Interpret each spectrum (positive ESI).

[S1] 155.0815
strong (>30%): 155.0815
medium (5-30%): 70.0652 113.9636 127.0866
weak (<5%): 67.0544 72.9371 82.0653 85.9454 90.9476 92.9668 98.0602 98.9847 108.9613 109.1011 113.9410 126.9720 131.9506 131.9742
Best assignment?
Neutral losses: CO to 127.0866. The ion is C7H11N2O2+. The spectrum may be mixed. Eluted at 4.4 min. CE 30.

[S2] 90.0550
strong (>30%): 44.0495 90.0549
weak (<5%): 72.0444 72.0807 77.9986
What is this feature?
Neutral losses: CH2O2 to 44.0495. Tentatively Alanine, CC(N)C(=O)O (C3H7NO2, [M+H]+). Class: Carboxylic acids and derivatives. (p = 0.51) The spectrum may be mixed. Eluted at 4.4 min. CE 30.
Structure candidates for C3H7NO2 [M+H]+, most likely first: Alanine, CC(N)C(=O)O, p=51%; Sarcosine, CNCC(=O)O, p=13%; something else, p=36%

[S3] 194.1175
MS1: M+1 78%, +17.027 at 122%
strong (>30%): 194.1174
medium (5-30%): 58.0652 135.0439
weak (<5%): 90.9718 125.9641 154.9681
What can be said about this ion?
Neutral losses: C3H9N to 135.0439. Fragments with one fitting formula: 58.0652 C3H8N+. No confident formula. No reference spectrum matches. Eluted at 4.4 min. CE 30.

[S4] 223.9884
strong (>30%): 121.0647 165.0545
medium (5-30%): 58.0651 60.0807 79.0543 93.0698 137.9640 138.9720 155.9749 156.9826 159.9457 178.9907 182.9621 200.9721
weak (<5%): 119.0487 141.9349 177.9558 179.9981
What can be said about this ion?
No confident formula. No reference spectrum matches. The spectrum may be mixed. Eluted at 4.4 min. CE 30.

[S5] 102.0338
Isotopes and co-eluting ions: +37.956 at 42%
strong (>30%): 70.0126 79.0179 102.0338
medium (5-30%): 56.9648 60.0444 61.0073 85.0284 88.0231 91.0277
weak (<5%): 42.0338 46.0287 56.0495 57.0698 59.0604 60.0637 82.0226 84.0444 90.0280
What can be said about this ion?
No confident formula. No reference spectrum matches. Eluted at 4.4 min. CE 30.

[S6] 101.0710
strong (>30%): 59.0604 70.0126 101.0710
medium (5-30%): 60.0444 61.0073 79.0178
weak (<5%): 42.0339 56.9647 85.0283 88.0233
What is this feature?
Neutral losses: C2H2O to 59.0604. Fragments with one fitting formula: 60.0444 C2H6NO+, 59.0604 C2H7N2+. No confident formula. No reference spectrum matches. The spectrum may be mixed. Eluted at 4.4 min. CE 30.

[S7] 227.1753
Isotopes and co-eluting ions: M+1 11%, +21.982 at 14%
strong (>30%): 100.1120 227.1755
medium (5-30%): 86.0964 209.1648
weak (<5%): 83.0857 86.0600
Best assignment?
Neutral losses: H2O to 209.1648. Fragments: 209.1648 C12H21N2O+, 100.1120 C6H14N+. Tentatively 1,8-diazacyclotetradecane-2,7-dione, O=C1CCCCC(=O)NCCCCCCN1 (C12H22N2O2, [M+H]+). (p = 0.53). Eluted at 4.4 min. CE 30.
Structure candidates for C12H22N2O2 [M+H]+, most likely first: 1,8-diazacyclotetradecane-2,7-dione, O=C1CCCCC(=O)NCCCCCCN1, p=53%; something else, p=47%

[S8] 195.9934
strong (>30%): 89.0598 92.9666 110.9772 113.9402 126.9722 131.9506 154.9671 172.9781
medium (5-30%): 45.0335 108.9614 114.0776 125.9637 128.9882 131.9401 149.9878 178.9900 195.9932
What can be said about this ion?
Reads as inorganic or metal-containing ion. (p = 0.80). Eluted at 4.4 min. CE 30.

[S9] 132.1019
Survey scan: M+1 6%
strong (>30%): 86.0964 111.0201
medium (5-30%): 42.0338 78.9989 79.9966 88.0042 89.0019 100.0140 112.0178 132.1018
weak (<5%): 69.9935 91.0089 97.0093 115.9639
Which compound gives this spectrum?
Neutral losses: CH2O2 to 86.0964. The ion is C6H14NO2+. A better scan would help confirm this. Some main peaks are unassigned, so the spectrum may be mixed. Eluted at 4.4 min. CE 30.

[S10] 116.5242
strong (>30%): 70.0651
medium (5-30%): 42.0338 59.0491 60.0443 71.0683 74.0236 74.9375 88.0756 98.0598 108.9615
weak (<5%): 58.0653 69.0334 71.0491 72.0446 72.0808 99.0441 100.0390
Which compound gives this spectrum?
No confident formula. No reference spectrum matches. The spectrum may be mixed. Eluted at 4.4 min. CE 30.

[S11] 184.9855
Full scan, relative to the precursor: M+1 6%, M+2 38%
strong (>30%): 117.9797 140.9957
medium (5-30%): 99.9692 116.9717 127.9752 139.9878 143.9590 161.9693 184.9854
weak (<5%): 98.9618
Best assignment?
Reads as inorganic or metal-containing ion. (p = 0.80). Eluted at 4.4 min. CE 30.

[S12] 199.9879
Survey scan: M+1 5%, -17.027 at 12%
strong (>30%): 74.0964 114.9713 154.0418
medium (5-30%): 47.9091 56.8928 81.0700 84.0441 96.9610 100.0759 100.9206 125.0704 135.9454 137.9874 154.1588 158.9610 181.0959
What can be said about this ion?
No confident formula. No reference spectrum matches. Eluted at 4.4 min. CE 30.

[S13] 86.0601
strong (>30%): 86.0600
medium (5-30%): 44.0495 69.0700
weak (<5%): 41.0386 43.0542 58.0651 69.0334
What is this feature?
Neutral losses: NH3 to 69.0334, C2H2O to 44.0495. Likely formula C4H7NO ([M+H]+, ion C4H8NO+). (p = 0.98) The spectrum may be mixed. Eluted at 4.4 min. CE 30.

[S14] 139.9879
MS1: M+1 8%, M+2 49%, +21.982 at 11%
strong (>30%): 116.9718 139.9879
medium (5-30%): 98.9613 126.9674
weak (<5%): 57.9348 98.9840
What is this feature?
Reads as nickel adduct ion (NiC4H6N2+). (p = 0.60). Eluted at 4.4 min. CE 30.

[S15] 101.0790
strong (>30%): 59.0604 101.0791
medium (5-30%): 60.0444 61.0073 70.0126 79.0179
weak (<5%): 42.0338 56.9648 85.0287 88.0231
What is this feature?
No confident formula. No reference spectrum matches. The spectrum may be mixed. Eluted at 4.4 min. CE 30.

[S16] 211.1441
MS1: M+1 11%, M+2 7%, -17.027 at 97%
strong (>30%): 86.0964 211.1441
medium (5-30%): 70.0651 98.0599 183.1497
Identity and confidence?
Neutral losses: CO to 183.1497. Fragment formulas: 86.0964 C5H12N+, 70.0651 C4H8N+. Likely formula C11H18N2O2 ([M+H]+, ion C11H19N2O2+). Class: Carboxylic acids and derivatives. (p = 0.77). Eluted at 4.4 min. CE 30.
Structure candidates for C11H18N2O2 [M+H]+, most likely first: Cyclo(proline-leucine), CC(C)CC1NC(=O)C2CCCN2C1=O, p=41%; something else, p=59%

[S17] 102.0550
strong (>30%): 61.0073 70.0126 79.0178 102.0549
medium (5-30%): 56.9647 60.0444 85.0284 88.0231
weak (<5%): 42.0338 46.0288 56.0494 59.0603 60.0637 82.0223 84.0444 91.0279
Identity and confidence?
Peaks explained: 85.0284 C4H5O2+, 60.0444 C2H6NO+. The ion is C4H8NO2+. Some main peaks are unassigned, so the spectrum may be mixed. The spectrum may be mixed. Eluted at 4.4 min. CE 30.

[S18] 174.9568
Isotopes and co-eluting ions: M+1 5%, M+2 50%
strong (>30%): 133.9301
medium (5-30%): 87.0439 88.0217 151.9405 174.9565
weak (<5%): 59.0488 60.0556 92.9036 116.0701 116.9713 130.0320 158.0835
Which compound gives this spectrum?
Reads as inorganic or metal-containing ion. (p = 0.80). Eluted at 4.4 min. CE 30.

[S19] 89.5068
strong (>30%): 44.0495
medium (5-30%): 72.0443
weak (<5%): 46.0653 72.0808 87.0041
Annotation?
No confident formula. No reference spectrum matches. The spectrum may be mixed. Eluted at 4.4 min. CE 30.

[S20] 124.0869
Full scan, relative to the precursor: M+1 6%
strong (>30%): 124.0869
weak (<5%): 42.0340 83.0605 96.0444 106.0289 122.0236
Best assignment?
Ion formula probably C6H10N3+. A better scan would help confirm this. Eluted at 4.4 min. CE 30.

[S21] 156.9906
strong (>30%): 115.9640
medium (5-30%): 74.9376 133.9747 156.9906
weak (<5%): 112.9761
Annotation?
Reads as inorganic or metal-containing ion. (p = 0.80). Eluted at 4.4 min. CE 30.

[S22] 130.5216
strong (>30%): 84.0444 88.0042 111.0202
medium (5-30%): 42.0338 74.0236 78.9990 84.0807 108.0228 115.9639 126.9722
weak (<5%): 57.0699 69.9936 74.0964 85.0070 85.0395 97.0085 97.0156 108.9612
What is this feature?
No confident formula. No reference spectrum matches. The spectrum may be mixed. Eluted at 4.4 min. CE 30.

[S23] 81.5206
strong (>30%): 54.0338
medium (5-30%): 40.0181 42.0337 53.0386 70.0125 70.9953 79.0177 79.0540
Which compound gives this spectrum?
No confident formula. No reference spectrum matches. Eluted at 4.4 min. CE 30.

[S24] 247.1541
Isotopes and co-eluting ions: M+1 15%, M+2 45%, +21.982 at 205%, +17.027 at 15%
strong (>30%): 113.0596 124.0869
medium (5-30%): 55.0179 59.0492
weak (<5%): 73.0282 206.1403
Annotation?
Fragments with one fitting formula: 124.0869 C6H10N3+, 113.0596 C6H9O2+, 59.0492 C3H7O+, 55.0179 C3H3O+. No confident formula. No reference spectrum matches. Eluted at 4.4 min. CE 30.

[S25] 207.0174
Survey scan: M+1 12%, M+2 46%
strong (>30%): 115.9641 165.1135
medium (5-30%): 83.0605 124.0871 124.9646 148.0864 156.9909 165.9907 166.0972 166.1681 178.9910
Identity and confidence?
Fragments with one fitting formula: 83.0605 C4H7N2+. No confident formula. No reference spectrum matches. Eluted at 4.4 min. CE 30.

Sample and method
Organism: Lacticaseibacillus casei
Acquired on: Thermo Orbitrap Exploris 120
This injection: treatment: hydrogen peroxide oxidative stress; method: positive ion mode, reversed phase; medium: MRS; dose: 1.5 mM; genotype: evolved strain; time: 2 hours; material: bacterial cells
Study: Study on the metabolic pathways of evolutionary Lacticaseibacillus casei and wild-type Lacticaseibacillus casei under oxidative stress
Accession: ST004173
